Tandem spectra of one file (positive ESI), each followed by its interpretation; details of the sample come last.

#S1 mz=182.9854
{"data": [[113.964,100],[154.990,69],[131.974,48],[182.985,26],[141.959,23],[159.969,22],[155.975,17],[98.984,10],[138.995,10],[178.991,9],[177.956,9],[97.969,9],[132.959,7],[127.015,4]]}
Reads as inorganic or metal-containing ion. Retention 283 s. Energy setting: 30.

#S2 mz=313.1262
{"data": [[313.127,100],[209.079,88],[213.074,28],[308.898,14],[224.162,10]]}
Likely formula C13H22O7 ([M+Na]+, ion C13H22NaO7+). Retention 288 s. Energy setting: 30.
Peak formulas, by exact mass: m/z 313.127 C13H22NaO7+ precursor; m/z 213.074 C8H14NaO5+; m/z 209.079 C9H14NaO4+
Possible structures for C13H22O7 [M+Na]+ (probability): 0.23 COC(=O)CC(C)OC(=O)CC(C)OC(=O)CC(C)O; 0.77 none of these

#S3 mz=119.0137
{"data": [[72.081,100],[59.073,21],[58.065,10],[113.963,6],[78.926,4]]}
Not annotated. The spectrum may be mixed. Retention 283 s. Energy setting: 30.

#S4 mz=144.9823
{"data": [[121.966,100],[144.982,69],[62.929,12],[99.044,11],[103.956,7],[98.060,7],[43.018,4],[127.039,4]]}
Reads as inorganic or metal-containing ion. Retention 284 s. Energy setting: 30.

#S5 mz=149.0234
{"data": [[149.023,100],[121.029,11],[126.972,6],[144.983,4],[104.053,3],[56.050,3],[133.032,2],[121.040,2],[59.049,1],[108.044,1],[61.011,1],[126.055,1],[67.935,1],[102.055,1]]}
The ion is C8H5O3+. Retention 283 s. Energy setting: 30.

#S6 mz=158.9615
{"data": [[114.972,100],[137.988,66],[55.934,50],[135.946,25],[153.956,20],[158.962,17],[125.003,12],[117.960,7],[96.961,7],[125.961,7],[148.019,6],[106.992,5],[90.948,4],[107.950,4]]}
Reads as inorganic or metal-containing ion. Retention 288 s. Energy setting: 30.

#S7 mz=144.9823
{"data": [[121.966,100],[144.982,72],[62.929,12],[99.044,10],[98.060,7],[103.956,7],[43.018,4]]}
Reads as inorganic or metal-containing ion. A better scan would help confirm this. Retention 288 s. Energy setting: 30.

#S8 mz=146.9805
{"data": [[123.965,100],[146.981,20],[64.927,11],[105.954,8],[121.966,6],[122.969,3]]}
Reads as inorganic or metal-containing ion. Retention 284 s. Energy setting: 30.

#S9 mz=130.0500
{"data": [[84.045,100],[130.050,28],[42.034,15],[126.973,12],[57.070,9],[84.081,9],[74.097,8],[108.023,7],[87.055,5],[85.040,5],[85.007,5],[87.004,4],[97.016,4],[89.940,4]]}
Likely Pyroglutamic acid, O=C1CCC(C(=O)O)N1 (C5H7NO3, [M+H]+). The spectrum may be mixed. Retention 286 s. Energy setting: 30.
Peak formulas, by exact mass: m/z 130.050 C5H8NO3+ precursor; m/z 84.045 C4H6NO+; m/z 42.034 C2H4N+
Possible structures for C5H7NO3 [M+H]+ (probability): 0.72 Pyroglutamic acid, O=C1CCC(C(=O)O)N1; 0.28 none of these

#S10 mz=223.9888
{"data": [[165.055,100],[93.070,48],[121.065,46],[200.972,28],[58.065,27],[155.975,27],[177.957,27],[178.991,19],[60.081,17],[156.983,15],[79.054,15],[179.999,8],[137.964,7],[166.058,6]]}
Unknown. The spectrum may be mixed. Retention 282 s. Energy setting: 30.

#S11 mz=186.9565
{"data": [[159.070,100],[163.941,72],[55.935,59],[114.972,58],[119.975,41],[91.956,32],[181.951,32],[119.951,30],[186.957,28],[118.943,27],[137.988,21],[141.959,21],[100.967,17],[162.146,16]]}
Reads as inorganic or metal-containing ion. Retention 285 s. Energy setting: 30.

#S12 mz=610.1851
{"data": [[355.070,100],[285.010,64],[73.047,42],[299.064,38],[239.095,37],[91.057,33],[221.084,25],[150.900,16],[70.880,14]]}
Reads as siloxane background ion. Retention 286 s. Energy setting: 30.

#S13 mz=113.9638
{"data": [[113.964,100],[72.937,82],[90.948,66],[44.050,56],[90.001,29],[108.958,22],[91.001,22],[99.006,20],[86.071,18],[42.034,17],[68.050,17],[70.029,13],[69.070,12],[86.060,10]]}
Probably not a sample metabolite as such: iron adduct ion, FeC2H4NO+. Retention 281 s. Energy setting: 30.

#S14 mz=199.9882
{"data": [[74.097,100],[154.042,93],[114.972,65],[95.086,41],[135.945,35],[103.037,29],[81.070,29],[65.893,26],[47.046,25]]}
Reads as metal adduct ion. Retention 285 s. Energy setting: 30.

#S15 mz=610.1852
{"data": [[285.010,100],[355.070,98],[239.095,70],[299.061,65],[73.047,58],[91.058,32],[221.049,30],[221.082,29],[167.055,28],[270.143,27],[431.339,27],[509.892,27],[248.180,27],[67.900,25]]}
Reads as siloxane background ion. Retention 281 s. Energy setting: 30.

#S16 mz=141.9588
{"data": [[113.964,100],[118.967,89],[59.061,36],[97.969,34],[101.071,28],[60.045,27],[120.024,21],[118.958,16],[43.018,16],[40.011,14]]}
Reads as inorganic or metal-containing ion. A better scan would help confirm this. Retention 286 s. Energy setting: 30.

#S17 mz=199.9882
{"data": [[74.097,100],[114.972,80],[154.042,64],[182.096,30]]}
Probably not a sample metabolite as such: iron adduct ion, FeC5H8N2O3+. A better scan would help confirm this. Retention 281 s. Energy setting: 30.

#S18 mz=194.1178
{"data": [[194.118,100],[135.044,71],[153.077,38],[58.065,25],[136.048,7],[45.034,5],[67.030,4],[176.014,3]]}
Likely formula C11H15NO2 ([M+H]+, ion C11H16NO2+). Retention 283 s. Energy setting: 30.
Peak formulas, by exact mass: m/z 194.118 C11H16NO2+ precursor; m/z 135.044 C8H7O2+; m/z 58.065 C3H8N+; m/z 45.034 C2H5O+
Possible structures for C11H15NO2 [M+H]+ (probability): 0.09 1,3-Benzodioxolylbutanamine, CCC(N)Cc1ccc2c(c1)OCO2; 0.04 CNC(C)Cc1cccc(C(=O)O)c1 (in silico); 0.87 none of these

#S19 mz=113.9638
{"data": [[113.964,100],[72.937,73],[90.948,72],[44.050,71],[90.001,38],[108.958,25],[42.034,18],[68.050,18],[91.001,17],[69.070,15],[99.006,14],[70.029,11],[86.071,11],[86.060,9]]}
Probably not a sample metabolite as such: iron adduct ion, FeC2H4NO+. Retention 285 s. Energy setting: 30.

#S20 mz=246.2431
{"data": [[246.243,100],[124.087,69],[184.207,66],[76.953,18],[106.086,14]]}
The ion is C14H32NO2+. Retention 287 s. Energy setting: 30.

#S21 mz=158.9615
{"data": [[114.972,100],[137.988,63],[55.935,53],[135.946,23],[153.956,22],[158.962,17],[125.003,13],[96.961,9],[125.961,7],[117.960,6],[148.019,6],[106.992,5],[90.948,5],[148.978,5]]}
Reads as inorganic or metal-containing ion. Retention 284 s. Energy setting: 30.

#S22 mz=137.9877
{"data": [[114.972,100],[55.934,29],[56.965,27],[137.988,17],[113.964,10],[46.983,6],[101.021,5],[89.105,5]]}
Reads as inorganic or metal-containing ion. Retention 283 s. Energy setting: 30.

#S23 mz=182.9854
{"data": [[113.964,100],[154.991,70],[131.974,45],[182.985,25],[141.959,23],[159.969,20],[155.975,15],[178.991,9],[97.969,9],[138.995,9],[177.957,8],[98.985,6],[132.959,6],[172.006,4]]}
Reads as inorganic or metal-containing ion. Retention 287 s. Energy setting: 30.

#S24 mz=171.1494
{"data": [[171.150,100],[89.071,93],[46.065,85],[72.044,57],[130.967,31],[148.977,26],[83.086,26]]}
Likely 3-Cyclohexyl-1,1-dimethylurea, CN(C)C(=O)NC1CCCCC1 (C9H18N2O, [M+H]+). Class: Organic carbonic acids and derivatives. Retention 286 s. Energy setting: 30.
Peak formulas, by exact mass: m/z 171.150 C9H19N2O+ precursor; m/z 89.071 C3H9N2O+; m/z 83.086 C6H11+ from *C1CCCCC1; m/z 72.044 C3H6NO+; m/z 46.065 C2H8N+
Possible structures for C9H18N2O [M+H]+ (probability): 0.89 3-Cyclohexyl-1,1-dimethylurea, CN(C)C(=O)NC1CCCCC1; 0.11 none of these

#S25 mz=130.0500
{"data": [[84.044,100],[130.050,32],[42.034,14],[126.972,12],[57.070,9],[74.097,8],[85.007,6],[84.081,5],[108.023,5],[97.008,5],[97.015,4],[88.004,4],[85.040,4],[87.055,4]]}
Likely Pyroglutamic acid, O=C1CCC(C(=O)O)N1 (C5H7NO3, [M+H]+). Class: Carboxylic acids and derivatives. The spectrum may be mixed. Retention 282 s. Energy setting: 30.
Peak formulas, by exact mass: m/z 130.050 C5H8NO3+ precursor; m/z 88.004 C2H2NO3+; m/z 84.044 C4H6NO+; m/z 42.034 C2H4N+
Possible structures for C5H7NO3 [M+H]+ (probability): 0.72 Pyroglutamic acid, O=C1CCC(C(=O)O)N1; 0.28 none of these

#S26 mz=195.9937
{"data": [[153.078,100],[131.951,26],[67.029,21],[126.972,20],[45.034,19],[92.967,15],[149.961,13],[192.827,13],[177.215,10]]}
No annotation. Retention 284 s. Energy setting: 30.

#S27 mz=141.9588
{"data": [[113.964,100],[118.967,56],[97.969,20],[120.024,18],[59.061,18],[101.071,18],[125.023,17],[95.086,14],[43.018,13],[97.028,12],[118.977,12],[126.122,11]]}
Reads as inorganic or metal-containing ion. A better scan would help confirm this. Retention 282 s. Energy setting: 30.

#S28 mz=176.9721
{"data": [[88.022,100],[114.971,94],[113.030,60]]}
Reads as inorganic or metal-containing ion. A better scan would help confirm this. Retention 284 s. Energy setting: 30.

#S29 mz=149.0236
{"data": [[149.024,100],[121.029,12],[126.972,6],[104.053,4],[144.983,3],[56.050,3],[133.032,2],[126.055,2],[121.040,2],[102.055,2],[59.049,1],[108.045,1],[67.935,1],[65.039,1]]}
The ion is C8H5O3+. Retention 287 s. Energy setting: 30.

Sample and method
Instrument: Thermo Orbitrap Exploris 120
Material: sterilized milk culture
Strain: isolate CR2
Group: thermophile
Method: positive ion mode
Treatment: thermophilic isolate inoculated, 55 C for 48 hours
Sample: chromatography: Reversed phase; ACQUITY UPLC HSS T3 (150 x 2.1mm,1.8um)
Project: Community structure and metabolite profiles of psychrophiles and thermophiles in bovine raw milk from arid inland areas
